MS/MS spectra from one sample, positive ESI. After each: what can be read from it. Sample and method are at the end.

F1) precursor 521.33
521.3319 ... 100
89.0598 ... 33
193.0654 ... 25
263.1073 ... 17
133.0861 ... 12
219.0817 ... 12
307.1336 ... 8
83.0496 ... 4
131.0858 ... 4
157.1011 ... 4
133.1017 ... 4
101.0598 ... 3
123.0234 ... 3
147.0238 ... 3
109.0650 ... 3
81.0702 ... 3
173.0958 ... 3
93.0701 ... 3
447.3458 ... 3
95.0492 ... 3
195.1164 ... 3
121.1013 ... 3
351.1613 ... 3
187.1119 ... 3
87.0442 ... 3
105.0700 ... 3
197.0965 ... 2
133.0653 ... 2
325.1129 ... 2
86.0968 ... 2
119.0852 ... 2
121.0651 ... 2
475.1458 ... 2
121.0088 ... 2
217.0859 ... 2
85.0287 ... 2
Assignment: Low-mass fragments fit 157.1011 C12H13+, 133.1017 C10H13+, 133.0861 C6H13O3+, 131.0858 C10H11+, 121.1013 C9H13+, 121.0651 C8H9O+, 119.0852 C9H11+, 109.0650 C7H9O+, 105.0700 C8H9+, 101.0598 C5H9O2+, 95.0492 C6H7O+, 93.0701 C7H9+, 89.0598 C4H9O2+, 87.0442 C4H7O2+, 86.0968 C5H12N+, 85.0287 C4H5O2+, 83.0496 C5H7O+, 81.0702 C6H9+. No formula scored well. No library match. Retention 5.3 min.

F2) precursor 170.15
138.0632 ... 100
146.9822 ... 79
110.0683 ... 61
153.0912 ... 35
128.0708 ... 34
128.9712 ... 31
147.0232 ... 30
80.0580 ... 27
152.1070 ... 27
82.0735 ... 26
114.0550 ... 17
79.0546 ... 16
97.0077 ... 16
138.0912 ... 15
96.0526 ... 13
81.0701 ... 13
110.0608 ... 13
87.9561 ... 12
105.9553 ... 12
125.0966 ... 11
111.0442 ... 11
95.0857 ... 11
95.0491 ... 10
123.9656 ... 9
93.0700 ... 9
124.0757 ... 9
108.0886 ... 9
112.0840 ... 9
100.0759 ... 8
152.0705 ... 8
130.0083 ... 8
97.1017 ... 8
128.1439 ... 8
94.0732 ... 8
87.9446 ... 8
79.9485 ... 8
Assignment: No formula scored well. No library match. Retention 5.7 min.

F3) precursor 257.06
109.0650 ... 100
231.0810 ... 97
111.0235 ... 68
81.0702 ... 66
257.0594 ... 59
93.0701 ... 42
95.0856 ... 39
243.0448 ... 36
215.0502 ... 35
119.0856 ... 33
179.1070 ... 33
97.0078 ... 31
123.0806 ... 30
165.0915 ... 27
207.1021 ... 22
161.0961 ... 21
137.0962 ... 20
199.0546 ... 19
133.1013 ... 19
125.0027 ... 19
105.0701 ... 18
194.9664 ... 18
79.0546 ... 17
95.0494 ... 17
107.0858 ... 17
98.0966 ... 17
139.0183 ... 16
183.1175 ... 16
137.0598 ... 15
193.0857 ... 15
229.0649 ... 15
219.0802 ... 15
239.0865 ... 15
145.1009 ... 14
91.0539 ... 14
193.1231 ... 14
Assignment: Low-mass fragments fit 165.0915 C10H13O2+, 137.0962 C9H13O+, 123.0806 C8H11O+, 119.0856 C9H11+, 109.0650 C7H9O+, 107.0858 C8H11+, 105.0701 C8H9+, 98.0966 C6H12N+, 95.0856 C7H11+, 95.0494 C6H7O+, 93.0701 C7H9+, 91.0539 C7H7+, 81.0702 C6H9+, 79.0546 C6H7+. No formula scored well. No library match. Retention 5.8 min.

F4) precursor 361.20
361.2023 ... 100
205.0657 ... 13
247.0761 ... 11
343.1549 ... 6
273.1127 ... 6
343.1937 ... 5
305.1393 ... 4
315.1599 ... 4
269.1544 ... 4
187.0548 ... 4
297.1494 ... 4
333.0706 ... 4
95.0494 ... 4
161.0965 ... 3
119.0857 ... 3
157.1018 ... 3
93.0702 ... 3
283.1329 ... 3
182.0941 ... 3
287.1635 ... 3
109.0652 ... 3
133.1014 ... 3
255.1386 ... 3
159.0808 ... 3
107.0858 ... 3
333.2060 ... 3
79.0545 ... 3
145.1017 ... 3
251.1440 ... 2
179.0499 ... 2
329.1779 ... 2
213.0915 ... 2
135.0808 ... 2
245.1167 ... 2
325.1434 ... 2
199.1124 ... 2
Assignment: Low-mass fragments fit 157.1018 C12H13+, 145.1017 C11H13+, 135.0808 C9H11O+, 133.1014 C10H13+, 119.0857 C9H11+, 109.0652 C7H9O+, 107.0858 C8H11+, 95.0494 C6H7O+, 93.0702 C7H9+, 79.0545 C6H7+. No formula scored well. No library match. Retention 5.8 min.

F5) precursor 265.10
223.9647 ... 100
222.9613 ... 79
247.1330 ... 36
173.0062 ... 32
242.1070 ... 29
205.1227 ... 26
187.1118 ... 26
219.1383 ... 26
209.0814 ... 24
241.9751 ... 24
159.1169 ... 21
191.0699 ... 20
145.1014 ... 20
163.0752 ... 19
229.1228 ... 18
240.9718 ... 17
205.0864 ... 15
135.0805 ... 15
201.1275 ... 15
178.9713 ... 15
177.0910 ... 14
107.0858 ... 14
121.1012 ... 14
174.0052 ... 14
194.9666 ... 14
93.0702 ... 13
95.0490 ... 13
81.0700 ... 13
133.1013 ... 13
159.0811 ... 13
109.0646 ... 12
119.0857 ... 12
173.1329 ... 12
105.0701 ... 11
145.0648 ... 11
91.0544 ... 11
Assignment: Low-mass fragments fit 173.1329 C13H17+, 159.1169 C12H15+, 145.1014 C11H13+, 135.0805 C9H11O+, 133.1013 C10H13+, 121.1012 C9H13+, 119.0857 C9H11+, 109.0646 C7H9O+, 107.0858 C8H11+, 105.0701 C8H9+, 95.0490 C6H7O+, 93.0702 C7H9+, 91.0544 C7H7+, 81.0700 C6H9+. No formula scored well. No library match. Retention 5.8 min.

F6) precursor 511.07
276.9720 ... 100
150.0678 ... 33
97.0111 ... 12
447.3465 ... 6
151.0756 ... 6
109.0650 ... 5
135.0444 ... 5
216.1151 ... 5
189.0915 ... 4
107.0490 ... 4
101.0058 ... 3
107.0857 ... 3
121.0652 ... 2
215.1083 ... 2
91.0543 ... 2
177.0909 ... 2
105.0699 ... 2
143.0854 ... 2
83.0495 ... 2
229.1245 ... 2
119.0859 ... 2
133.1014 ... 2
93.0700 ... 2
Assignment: Low-mass fragments fit 151.0756 C9H11O2+, 109.0650 C7H9O+. No formula scored well. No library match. Retention 6.0 min.

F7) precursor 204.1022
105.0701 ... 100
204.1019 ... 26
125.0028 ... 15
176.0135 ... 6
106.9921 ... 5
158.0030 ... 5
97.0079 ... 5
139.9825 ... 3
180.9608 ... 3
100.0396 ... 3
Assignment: Low-mass fragments fit 105.0701 C8H9+. No formula scored well. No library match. Retention 6.2 min.

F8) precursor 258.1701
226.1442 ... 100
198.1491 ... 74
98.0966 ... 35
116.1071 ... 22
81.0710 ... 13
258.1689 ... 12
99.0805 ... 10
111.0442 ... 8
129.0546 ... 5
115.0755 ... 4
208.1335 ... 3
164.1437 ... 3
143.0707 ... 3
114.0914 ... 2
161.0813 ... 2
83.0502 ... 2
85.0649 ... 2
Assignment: Low-mass fragments fit 116.1071 C6H14NO+, 111.0442 C6H7O2+, 99.0805 C6H11O+, 98.0966 C6H12N+. No formula scored well. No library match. Retention 6.3 min.

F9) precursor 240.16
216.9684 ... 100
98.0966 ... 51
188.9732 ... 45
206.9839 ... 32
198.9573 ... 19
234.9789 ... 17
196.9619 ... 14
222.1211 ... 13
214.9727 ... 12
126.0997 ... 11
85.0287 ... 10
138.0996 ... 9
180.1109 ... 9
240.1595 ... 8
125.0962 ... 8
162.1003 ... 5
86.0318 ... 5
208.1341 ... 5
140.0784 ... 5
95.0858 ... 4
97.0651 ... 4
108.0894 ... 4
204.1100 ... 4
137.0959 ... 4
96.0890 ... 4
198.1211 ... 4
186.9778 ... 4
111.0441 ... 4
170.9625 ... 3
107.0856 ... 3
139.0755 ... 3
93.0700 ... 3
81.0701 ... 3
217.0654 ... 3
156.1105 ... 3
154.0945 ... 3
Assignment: Low-mass fragments fit 125.0962 C8H13O+, 98.0966 C6H12N+, 85.0287 C4H5O2+. No formula scored well. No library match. Retention 6.3 min.

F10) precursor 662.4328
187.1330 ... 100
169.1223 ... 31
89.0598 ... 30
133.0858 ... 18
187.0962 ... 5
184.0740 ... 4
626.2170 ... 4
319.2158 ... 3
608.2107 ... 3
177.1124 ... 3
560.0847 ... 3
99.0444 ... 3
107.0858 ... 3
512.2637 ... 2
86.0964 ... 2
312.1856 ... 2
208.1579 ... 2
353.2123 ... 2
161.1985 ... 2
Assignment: Low-mass fragments fit 169.1223 C10H17O2+, 133.0858 C6H13O3+, 89.0598 C4H9O2+. No formula scored well. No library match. Retention 6.5 min.

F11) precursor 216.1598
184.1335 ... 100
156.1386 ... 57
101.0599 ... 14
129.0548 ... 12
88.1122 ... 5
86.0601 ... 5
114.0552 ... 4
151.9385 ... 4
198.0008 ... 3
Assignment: Low-mass fragments fit 156.1386 C9H18NO+, 129.0548 C6H9O3+, 101.0599 C5H9O2+. No formula scored well. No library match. Retention 6.6 min.

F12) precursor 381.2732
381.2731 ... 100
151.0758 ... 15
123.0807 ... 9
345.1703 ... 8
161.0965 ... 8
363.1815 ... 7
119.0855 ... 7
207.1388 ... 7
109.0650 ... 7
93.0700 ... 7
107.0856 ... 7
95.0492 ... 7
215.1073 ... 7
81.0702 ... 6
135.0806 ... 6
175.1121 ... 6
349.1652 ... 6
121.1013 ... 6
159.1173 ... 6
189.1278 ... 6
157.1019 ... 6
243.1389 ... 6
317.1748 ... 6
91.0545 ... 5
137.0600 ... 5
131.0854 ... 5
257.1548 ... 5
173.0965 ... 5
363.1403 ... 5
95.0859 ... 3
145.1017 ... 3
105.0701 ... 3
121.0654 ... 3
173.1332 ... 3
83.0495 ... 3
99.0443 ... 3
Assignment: Low-mass fragments fit 173.1332 C13H17+, 159.1173 C12H15+, 151.0758 C9H11O2+, 145.1017 C11H13+, 137.0600 C8H9O2+, 135.0806 C9H11O+, 131.0854 C10H11+, 123.0807 C8H11O+, 121.1013 C9H13+, 121.0654 C8H9O+, 119.0855 C9H11+, 109.0650 C7H9O+, 107.0856 C8H11+, 105.0701 C8H9+, 99.0443 C5H7O2+, 95.0859 C7H11+, 95.0492 C6H7O+, 93.0700 C7H9+, 91.0545 C7H7+, 83.0495 C5H7O+, 81.0702 C6H9+. No formula scored well. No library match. Retention 7.4 min.

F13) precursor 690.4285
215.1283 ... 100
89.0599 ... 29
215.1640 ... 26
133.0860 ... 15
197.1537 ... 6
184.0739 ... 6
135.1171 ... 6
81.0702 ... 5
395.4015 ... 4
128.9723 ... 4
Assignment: Low-mass fragments fit 135.1171 C10H15+, 133.0860 C6H13O3+, 89.0599 C4H9O2+. No formula scored well. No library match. Retention 7.6 min.

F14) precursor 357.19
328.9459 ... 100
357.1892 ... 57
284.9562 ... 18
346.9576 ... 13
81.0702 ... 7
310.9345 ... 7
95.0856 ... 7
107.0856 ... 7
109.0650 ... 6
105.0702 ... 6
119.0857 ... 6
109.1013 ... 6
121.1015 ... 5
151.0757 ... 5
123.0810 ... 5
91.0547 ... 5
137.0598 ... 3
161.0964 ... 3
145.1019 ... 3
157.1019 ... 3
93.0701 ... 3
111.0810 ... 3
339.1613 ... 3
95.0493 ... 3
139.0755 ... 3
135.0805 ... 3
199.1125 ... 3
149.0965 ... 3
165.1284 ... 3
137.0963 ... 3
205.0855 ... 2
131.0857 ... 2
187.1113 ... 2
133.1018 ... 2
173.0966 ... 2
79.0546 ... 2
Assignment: Low-mass fragments fit 151.0757 C9H11O2+, 121.1015 C9H13+, 119.0857 C9H11+, 109.1013 C8H13+, 109.0650 C7H9O+, 107.0856 C8H11+, 105.0702 C8H9+, 95.0856 C7H11+, 81.0702 C6H9+. No formula scored well. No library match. Retention 7.6 min.

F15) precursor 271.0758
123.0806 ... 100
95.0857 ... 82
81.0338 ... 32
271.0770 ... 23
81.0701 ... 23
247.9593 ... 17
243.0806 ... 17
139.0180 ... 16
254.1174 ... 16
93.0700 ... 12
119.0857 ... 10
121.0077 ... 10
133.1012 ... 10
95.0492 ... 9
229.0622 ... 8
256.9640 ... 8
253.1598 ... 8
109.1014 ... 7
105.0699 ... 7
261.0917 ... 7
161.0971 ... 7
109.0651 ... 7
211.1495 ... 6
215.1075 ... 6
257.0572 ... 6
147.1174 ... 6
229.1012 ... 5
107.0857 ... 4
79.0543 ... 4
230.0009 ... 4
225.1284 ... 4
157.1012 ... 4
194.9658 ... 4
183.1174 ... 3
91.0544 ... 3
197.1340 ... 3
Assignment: Low-mass fragments fit 133.1012 C10H13+, 123.0806 C8H11O+, 119.0857 C9H11+, 109.1014 C8H13+, 109.0651 C7H9O+, 105.0699 C8H9+, 95.0857 C7H11+, 95.0492 C6H7O+, 93.0700 C7H9+, 81.0701 C6H9+, 81.0338 C5H5O+. No formula scored well. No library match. Retention 7.6 min.

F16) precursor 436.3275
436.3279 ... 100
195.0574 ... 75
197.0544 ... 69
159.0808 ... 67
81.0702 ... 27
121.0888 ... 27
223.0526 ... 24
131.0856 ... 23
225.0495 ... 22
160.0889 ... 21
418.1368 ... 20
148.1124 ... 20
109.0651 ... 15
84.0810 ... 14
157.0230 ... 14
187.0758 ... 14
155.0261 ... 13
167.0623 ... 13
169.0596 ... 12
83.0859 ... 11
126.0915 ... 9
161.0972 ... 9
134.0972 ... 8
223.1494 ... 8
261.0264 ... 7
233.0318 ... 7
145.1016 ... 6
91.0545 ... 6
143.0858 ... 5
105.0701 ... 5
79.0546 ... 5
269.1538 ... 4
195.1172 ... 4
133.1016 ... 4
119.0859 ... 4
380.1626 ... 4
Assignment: Low-mass fragments fit 148.1124 C10H14N+, 145.1016 C11H13+, 143.0858 C11H11+, 133.1016 C10H13+, 131.0856 C10H11+, 126.0915 C7H12NO+, 119.0859 C9H11+, 109.0651 C7H9O+, 105.0701 C8H9+, 91.0545 C7H7+, 84.0810 C5H10N+, 83.0859 C6H11+, 81.0702 C6H9+, 79.0546 C6H7+. No formula scored well. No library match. Retention 7.6 min.

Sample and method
Organism listed for the study: Pseudonitzschia
MS platform: Q-Exactive
Setting: coastal seawater site
Material: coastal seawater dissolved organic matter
Extract: unfiltered
Project: Pseudonitzschia Metabolomes
